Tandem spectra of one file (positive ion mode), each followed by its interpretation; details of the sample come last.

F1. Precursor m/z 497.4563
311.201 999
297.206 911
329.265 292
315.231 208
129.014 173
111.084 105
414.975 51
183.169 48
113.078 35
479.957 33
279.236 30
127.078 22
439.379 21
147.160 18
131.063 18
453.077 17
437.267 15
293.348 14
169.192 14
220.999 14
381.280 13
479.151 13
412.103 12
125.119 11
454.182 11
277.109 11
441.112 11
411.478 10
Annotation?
Ion formula C31H61O4+; adduct and structure open. This scan alone may not settle the call. Much of the strong signal is not assigned to this ion. Retention time: 0.6 min.

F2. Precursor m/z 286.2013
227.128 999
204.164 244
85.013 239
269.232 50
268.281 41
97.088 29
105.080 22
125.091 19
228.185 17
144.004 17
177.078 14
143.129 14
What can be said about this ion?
Mass differences fit C3H9N to 227.128. Candidate ion formulas, none certain: C15H28NO4+ (score 0.18, explains 35%). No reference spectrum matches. Retention time: 2.7 min.

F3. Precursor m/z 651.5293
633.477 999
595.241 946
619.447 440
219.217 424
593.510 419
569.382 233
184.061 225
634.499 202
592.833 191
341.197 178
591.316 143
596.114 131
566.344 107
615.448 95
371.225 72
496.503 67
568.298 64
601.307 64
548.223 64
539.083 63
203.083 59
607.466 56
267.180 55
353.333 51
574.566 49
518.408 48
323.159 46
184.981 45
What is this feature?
Best ion formula, uncertain: C38H71N2O6+. Much of the strong signal is not assigned to this ion. Retention time: 7.4 min.

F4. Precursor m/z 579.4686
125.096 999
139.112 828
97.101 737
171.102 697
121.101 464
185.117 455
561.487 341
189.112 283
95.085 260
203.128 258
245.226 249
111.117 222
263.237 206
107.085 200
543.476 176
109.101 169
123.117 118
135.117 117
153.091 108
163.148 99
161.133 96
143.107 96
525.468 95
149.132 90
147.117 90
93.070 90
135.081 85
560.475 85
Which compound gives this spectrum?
Fragments with one fitting formula: 171.102 C9H15O3+, 163.148 C12H19+, 161.133 C12H17+, 153.091 C9H13O2+, 149.132 C11H17+, 147.117 C11H15+, 143.107 C8H15O2+, 139.112 C9H15O+, 135.117 C10H15+, 135.081 C9H11O+, 125.096 C8H13O+, 123.117 C9H15+, 121.101 C9H13+, 111.117 C8H15+, 109.101 C8H13+, 107.085 C8H11+, 97.101 C7H13+, 95.085 C7H11+, 93.070 C7H9+. No formula scored well. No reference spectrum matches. Retention time: 9.6 min.

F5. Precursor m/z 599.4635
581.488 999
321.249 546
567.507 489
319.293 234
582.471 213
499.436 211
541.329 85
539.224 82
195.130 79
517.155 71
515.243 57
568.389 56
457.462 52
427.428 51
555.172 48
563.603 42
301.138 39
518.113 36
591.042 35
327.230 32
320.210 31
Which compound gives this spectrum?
Ion formula C36H64NaO5+; adduct and structure open. Another ion of the same compound would help confirm this. Retention time: 10.1 min.

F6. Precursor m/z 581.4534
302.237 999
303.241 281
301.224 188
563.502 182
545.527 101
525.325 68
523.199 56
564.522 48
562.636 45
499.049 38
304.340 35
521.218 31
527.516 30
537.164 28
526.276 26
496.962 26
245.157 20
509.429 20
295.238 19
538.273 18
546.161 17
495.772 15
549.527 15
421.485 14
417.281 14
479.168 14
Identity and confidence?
Best ion formula, uncertain: C36H62NaO4+. Another ion of the same compound would help confirm this. Retention time: 12.8 min.

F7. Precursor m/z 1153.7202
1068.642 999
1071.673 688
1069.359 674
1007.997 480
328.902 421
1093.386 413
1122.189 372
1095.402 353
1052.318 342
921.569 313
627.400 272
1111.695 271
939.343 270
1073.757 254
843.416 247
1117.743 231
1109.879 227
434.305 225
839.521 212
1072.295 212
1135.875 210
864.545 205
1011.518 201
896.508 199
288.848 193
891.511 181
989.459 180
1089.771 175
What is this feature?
Mass differences fit HCl to 1117.743, HPO3 to 1073.757. No formula scored well. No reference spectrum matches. Retention time: 14.2 min.

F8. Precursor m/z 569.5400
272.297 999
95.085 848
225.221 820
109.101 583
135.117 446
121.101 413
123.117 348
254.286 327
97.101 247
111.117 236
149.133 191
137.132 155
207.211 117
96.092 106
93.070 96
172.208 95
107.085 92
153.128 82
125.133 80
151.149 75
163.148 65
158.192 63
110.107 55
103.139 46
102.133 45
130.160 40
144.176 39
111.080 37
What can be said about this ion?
Fragments with one fitting formula: 163.148 C12H19+, 153.128 C10H17O+, 151.149 C11H19+, 149.133 C11H17+, 137.132 C10H17+, 135.117 C10H15+, 125.133 C9H17+, 123.117 C9H15+, 121.101 C9H13+, 111.117 C8H15+, 109.101 C8H13+, 107.085 C8H11+, 97.101 C7H13+, 95.085 C7H11+, 93.070 C7H9+. No formula scored well. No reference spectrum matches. Retention time: 16.2 min.

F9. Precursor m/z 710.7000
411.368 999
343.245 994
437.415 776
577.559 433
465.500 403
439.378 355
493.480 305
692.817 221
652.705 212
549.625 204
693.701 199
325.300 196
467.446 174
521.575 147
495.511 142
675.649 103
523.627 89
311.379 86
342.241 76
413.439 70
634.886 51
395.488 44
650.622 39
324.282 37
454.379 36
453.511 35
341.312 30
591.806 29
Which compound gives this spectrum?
Best ion formula, uncertain: C45H92NO4+. Retention time: 25.4 min.

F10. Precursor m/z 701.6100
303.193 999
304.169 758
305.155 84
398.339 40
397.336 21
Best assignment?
Best ion formula, uncertain: C47H80NaO2+. What was isolated is the M+2 isotope of that ion. Retention time: 28.9 min.

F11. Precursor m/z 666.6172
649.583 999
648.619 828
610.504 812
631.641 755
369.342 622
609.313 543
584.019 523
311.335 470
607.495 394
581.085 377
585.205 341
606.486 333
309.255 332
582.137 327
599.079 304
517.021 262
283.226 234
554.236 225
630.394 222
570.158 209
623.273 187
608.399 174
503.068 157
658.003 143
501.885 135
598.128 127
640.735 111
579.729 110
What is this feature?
Best ion formula, uncertain: C45H80NO2+. Another ion of the same compound would help confirm this. Much of the strong signal is not assigned to this ion. Retention time: 30.3 min.

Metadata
Organism or sample type: Homo sapiens
MS platform: LTQ Velos ETD
Method: LC-MS/MS lipidomics positive mode
Material: blood plasma
Clinical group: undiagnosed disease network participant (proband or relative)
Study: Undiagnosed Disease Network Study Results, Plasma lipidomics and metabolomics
